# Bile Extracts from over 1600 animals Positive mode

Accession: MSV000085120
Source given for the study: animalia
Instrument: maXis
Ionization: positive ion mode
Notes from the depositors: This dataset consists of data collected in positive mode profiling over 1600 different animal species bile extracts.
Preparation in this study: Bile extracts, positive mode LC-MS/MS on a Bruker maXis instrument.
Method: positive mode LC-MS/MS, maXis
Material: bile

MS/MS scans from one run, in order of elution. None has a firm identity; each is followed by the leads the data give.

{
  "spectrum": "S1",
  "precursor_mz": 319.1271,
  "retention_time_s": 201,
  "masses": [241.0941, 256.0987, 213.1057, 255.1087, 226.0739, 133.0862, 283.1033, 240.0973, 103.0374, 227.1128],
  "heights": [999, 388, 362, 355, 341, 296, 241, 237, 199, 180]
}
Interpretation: Best ion formula, uncertain: C16H19N2O5+. Another ion of the same compound would help confirm this.

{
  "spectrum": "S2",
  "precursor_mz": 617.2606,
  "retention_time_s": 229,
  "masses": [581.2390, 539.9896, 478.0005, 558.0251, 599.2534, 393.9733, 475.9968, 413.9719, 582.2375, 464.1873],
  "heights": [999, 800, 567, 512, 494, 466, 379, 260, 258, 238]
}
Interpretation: Neutral losses: H2O to 599.2534, 2 H2O to 581.2390. No formula scored well. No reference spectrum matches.

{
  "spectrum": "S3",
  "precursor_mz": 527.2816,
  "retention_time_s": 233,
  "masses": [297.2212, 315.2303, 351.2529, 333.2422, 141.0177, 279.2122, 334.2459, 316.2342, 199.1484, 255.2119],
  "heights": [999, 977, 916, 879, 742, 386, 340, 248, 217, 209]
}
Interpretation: Neutral losses: C6H8O6 to 351.2529. Fragment formulas: 351.2529 C21H35O4+, 333.2422 C21H33O3+, 315.2303 C21H31O2+, 297.2212 C21H29O+. Best ion formula, uncertain: C27H43O10+.

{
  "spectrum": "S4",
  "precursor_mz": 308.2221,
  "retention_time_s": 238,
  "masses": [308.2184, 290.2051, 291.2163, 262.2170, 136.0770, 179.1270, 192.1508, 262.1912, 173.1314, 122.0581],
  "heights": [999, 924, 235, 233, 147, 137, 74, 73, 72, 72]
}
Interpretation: Neutral losses: CH2O2 to 262.2170. The ion is C18H30NO3+. A better scan would help confirm this.

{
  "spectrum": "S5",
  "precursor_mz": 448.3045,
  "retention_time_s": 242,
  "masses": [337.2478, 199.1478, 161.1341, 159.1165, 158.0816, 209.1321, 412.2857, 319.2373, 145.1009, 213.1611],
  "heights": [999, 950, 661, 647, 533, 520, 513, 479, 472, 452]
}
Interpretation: Neutral losses: 2 H2O to 412.2857. Fragments: 199.1478 C15H19+, 159.1165 C12H15+, 158.0816 C7H12NO3+. The ion is C26H42NO5+.

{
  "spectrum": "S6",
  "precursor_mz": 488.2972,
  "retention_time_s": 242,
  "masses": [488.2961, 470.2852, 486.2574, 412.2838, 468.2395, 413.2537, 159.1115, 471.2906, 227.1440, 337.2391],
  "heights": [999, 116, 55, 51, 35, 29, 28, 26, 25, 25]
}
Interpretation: Neutral losses: H2O to 470.2852. Fragment formulas: 470.2852 C26H41NNaO5+, 227.1440 C16H19O+. Best ion formula, uncertain: C26H43NNaO6+.

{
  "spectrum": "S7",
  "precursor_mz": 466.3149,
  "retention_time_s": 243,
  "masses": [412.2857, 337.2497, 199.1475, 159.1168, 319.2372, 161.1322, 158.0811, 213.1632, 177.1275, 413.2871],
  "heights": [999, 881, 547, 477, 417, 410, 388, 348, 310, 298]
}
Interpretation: Neutral losses: 3 H2O to 412.2857. [M+H]+ of C26H43NO6, probably glycocholic acid, CC(CCC(=O)NCC(=O)O)C1CCC2C3C(O)CC4CC(O)CCC4(C)C3CC(O)C12C.
Ranked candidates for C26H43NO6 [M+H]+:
- 0.84 glycocholic acid, CC(CCC(=O)NCC(=O)O)C1CCC2C3C(O)CC4CC(O)CCC4(C)C3CC(O)C12C
- 0.16 something else

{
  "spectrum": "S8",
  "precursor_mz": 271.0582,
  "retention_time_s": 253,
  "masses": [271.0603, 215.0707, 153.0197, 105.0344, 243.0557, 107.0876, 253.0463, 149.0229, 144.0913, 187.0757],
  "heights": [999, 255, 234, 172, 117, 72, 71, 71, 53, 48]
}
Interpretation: Neutral losses: H2O to 253.0463. Fragments: 215.0707 C13H11O3+, 149.0229 C8H5O3+, 105.0344 C7H5O+. The ion is C15H11O5+.

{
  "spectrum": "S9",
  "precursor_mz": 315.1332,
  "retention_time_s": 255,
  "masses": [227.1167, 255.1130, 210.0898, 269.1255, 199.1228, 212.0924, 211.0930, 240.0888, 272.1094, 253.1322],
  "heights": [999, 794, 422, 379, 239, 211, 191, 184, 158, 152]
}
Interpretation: Neutral losses: C2H4O2 to 255.1130. Main product ions: 269.1255 C16H17N2O2+, 255.1130 C15H15N2O2+, 227.1167 C14H15N2O+, 210.0898 C14H12NO+. C17H19N2O4+; most likely C17H18N2O4 as [M+H]+. No structure assigned.
Ranked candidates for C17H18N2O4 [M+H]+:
- 0.10 C=CC1=C(C)C(=O)NC1=Cc1[nH]c(C=O)c(CCC(=O)O)c1C
- 0.05 C=CC1=C(C)C(=Cc2[nH]c(C=O)c(CCC(=O)O)c2C)NC1=O
- 0.85 something else

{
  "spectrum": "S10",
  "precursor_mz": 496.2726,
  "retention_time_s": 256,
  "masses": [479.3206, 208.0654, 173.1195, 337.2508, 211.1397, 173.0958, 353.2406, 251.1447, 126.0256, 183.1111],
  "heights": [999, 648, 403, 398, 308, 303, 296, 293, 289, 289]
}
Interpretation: The ion is C26H42NO6S+. A better scan would help confirm this.

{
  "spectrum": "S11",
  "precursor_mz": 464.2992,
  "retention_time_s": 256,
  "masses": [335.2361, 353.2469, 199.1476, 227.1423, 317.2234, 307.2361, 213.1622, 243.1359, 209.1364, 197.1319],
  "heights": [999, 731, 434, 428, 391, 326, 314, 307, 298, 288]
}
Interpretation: C26H42NO6+; most likely C26H41NO6 as [M+H]+. No structure assigned. Class: Steroids and steroid derivatives. A better scan would help confirm this.
Ranked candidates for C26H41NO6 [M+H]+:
- 0.44 7-oxo-glycodeoxycholate, CC(CCC(=O)NCC(=O)O)C1CCC2C3C(=O)CC4CC(O)CCC4(C)C3CC(O)C12C
- 0.56 something else

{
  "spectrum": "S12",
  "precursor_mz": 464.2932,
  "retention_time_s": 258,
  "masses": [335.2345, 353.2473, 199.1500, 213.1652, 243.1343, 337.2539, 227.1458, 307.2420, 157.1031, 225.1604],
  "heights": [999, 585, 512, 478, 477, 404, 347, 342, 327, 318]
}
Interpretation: Candidate ion formulas, none certain: C25H42N3O3S+ (score 0.14, explains 100%). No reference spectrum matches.

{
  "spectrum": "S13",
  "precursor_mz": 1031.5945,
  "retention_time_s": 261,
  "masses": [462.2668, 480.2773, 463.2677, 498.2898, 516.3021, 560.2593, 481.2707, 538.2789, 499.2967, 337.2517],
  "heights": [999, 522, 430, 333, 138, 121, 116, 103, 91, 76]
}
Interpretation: The ion is C52H91N2O14S2+. A better scan would help confirm this.

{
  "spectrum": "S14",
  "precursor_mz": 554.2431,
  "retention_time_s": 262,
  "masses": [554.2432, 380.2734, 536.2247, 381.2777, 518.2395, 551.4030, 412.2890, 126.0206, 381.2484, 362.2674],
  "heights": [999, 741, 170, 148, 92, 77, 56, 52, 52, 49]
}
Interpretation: Best ion formula, uncertain: C29H36N3O8+. A better scan would help confirm this.

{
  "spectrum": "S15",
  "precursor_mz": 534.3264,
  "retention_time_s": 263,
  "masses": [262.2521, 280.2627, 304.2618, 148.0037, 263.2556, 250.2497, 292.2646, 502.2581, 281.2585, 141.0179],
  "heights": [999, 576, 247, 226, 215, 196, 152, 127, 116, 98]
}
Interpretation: Best ion formula, uncertain: C26H49N2O7S+. What was isolated is the M+1 isotope of that ion.

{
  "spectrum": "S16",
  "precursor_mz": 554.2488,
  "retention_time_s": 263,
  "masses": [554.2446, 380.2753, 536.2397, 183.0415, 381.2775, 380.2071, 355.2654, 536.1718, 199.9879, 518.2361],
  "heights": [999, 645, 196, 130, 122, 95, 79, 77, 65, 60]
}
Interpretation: Neutral losses: H2O to 536.2397. Best ion formula, uncertain: C29H36N3O8+. A better scan would help confirm this.

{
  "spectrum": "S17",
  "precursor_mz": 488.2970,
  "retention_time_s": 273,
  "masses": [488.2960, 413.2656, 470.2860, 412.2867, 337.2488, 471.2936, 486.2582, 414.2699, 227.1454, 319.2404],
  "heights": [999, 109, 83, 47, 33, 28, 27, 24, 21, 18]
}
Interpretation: Neutral losses: H2O to 470.2860, C2H5NO2 to 413.2656. Main product ions: 470.2860 C26H41NNaO5+, 412.2867 C26H38NO3+. Tentatively glycocholic acid, CC(CCC(=O)NCC(=O)O)C1CCC2C3C(O)CC4CC(O)CCC4(C)C3CC(O)C12C (C26H43NO6, [M+Na]+).
Ranked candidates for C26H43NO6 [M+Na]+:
- 0.62 glycocholic acid, CC(CCC(=O)NCC(=O)O)C1CCC2C3C(O)CC4CC(O)CCC4(C)C3CC(O)C12C
- 0.04 CC(CCC(=O)NCC(=O)O)C1CCC2C3(O)CCC4CC(O)CCC4(C)C3CC(O)C12C
- 0.34 something else

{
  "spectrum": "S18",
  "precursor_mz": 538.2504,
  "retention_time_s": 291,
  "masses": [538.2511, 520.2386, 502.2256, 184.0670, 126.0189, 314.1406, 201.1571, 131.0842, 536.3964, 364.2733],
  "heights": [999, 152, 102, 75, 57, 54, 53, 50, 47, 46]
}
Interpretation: Neutral losses: H2O to 520.2386. Low-mass fragments fit 126.0189 C5H4NO3+. No formula scored well. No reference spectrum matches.

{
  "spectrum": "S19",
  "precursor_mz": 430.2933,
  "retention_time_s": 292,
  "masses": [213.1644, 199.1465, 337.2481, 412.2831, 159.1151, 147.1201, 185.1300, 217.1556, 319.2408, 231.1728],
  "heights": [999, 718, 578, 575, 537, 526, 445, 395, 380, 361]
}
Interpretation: Neutral losses: H2O to 412.2831. Fragments: 213.1644 C16H21+, 199.1465 C15H19+. Tentatively glycocholic acid, CC(CCC(=O)NCC(=O)O)C1CCC2C3C(O)CC4CC(O)CCC4(C)C3CC(O)C12C (C26H43NO6, [M+H-2H2O]+). Class: Steroids and steroid derivatives.
Ranked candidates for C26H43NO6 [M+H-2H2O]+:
- 0.66 glycocholic acid, CC(CCC(=O)NCC(=O)O)C1CCC2C3C(O)CC4CC(O)CCC4(C)C3CC(O)C12C
- 0.06 CC(CCC(=O)NCC(=O)O)C1CCC2C3(O)CCC4CC(O)CCC4(C)C3CC(O)C12C
- 0.28 something else

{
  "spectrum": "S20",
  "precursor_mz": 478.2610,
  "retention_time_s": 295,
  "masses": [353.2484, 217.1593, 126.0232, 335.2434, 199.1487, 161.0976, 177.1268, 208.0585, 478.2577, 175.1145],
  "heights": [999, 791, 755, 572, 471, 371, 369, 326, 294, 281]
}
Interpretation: Fragment formulas: 217.1593 C15H21O+, 208.0585 C10H10NO4+, 199.1487 C15H19+, 177.1268 C12H17O+, 161.0976 C8H17OS+, 126.0232 C2H8NO3S+. C26H40NO5S+; most likely C26H39NO5S as [M+H]+. No structure assigned.
Ranked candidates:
- 0.17 CC(CCC(=O)NCCS(=O)(=O)O)C1CCC2C3C=CC4=CC(=O)CCC4(C)C3CCC12C as [M+H]+ (in silico)
- 0.06 CC(CCC(=O)NCCS(=O)(=O)O)C1CCC2C3C(O)CC4=CC(=O)CCC4(C)C3CCC12C as [M+H-H2O]+
- 0.77 something else

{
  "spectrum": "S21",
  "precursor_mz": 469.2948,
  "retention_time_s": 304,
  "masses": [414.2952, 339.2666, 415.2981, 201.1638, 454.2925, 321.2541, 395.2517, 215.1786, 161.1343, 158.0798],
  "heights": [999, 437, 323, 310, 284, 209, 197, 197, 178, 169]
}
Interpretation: No formula scored well. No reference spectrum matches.

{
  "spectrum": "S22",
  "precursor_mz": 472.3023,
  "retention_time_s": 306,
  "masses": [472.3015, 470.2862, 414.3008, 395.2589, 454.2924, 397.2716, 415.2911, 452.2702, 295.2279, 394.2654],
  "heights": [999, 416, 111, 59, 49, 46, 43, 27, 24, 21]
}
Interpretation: Neutral losses: H2O to 454.2924, C2H5NO2 to 397.2716. Peaks explained: 454.2924 C26H41NNaO4+, 395.2589 C26H35O3+. The ion is C26H43NNaO5+.

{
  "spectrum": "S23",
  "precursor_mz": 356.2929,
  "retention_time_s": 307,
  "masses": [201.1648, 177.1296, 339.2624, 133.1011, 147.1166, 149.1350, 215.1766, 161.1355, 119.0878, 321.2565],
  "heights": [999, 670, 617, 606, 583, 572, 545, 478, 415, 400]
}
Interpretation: Neutral losses: H2O + NH3 to 321.2565. Peaks explained: 321.2565 C24H33+, 201.1648 C15H21+, 147.1166 C11H15+, 133.1011 C10H13+. Best ion formula, uncertain: C24H38NO+.

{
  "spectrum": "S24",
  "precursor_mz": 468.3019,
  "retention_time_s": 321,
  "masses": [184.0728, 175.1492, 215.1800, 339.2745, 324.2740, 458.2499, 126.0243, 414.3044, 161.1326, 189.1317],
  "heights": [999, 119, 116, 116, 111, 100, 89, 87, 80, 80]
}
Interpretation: Best ion formula, uncertain: C22H47NO7P+. A better scan would help confirm this.

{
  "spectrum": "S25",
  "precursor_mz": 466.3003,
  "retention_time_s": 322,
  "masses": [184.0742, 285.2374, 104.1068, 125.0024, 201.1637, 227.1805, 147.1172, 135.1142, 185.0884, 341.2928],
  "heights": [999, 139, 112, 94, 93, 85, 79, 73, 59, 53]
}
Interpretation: Low-mass fragments fit 147.1172 C11H15+, 104.1068 C5H14NO+. No formula scored well. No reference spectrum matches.

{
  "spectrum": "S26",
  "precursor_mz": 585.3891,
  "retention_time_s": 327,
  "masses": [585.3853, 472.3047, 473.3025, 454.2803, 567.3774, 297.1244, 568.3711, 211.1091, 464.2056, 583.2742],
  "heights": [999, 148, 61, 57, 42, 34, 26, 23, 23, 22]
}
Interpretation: Neutral losses: H2O to 567.3774. C32H54N2NaO6+; most likely C32H54N2O6 as [M+Na]+. No structure assigned. A better scan would help confirm this.

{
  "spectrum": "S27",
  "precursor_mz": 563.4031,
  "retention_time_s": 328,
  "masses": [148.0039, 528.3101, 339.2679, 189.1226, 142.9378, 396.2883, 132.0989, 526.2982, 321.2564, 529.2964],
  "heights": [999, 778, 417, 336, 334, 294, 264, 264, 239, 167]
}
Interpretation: The ion is C32H55N2O6+. A better scan would help confirm this.

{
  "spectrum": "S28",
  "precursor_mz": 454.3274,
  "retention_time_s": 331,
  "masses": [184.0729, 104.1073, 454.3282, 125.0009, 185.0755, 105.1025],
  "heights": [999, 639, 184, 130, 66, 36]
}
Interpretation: Likely the lipid LPC O-14:0 (C22H48NO6P, [M+H]+).

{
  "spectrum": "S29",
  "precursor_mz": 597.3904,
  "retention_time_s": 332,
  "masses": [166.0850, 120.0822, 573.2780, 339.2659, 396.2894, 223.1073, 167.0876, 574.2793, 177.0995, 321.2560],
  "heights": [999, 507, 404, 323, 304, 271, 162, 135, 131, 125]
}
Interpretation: Fragment formulas: 396.2894 C26H38NO2+, 166.0850 C9H12NO2+. Best ion formula, uncertain: C35H53N2O6+.
Ranked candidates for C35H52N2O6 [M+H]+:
- 0.15 CC(CCC(=O)NC(CCC(=O)Nc1ccccc1)C(=O)O)C1CCC2C3C(O)CC4CC(O)CCC4(C)C3CCC12C
- 0.85 something else

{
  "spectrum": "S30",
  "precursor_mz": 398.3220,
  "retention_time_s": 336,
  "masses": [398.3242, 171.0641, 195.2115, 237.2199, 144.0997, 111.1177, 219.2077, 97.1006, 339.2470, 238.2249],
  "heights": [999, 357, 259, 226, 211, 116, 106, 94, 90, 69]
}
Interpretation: Neutral losses: C3H9N to 339.2470. Best ion formula, uncertain: C23H44NO4+. A better scan would help confirm this.

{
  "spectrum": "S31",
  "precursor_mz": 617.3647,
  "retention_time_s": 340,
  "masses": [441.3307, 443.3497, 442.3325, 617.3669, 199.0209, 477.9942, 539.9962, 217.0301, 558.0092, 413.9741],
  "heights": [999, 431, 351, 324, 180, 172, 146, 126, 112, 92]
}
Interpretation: Neutral losses: C6H8O6 to 441.3307. C33H54NaO9+; most likely C33H54O9 as [M+Na]+. No structure assigned. A better scan would help confirm this.

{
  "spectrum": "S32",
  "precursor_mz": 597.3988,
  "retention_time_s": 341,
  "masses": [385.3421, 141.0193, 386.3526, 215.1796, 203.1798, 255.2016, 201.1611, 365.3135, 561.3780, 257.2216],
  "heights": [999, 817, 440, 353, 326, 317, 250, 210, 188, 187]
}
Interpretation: Neutral losses: 2 H2O to 561.3780. Peaks explained: 385.3421 C27H45O+, 141.0193 C6H5O4+. C33H57O9+; most likely C33H56O9 as [M+H]+. No structure assigned.

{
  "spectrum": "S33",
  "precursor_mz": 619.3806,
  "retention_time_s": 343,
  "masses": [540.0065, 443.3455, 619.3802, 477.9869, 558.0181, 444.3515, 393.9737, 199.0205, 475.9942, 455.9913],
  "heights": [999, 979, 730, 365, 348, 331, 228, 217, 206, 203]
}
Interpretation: Neutral losses: C6H8O6 to 443.3455. Peaks explained: 443.3455 C27H48NaO3+, 199.0205 C6H8NaO6+. Best ion formula, uncertain: C33H56NaO9+. Much of the strong signal is not assigned to this ion.

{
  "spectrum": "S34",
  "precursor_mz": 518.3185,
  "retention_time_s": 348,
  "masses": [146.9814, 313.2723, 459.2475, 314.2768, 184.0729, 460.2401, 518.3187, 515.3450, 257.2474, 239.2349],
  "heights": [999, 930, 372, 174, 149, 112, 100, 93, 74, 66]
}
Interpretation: Neutral losses: C3H9N to 459.2475. Fragment formulas: 460.2401 C20H40NNaO7P+, 459.2475 C21H41NaO7P+, 313.2723 C19H37O3+, 257.2474 C16H33O2+, 239.2349 C16H31O+, 146.9814 C2H5NaO4P+. A weak lead: LPC 16:0, C24H50NO7P, [M+Na]+.
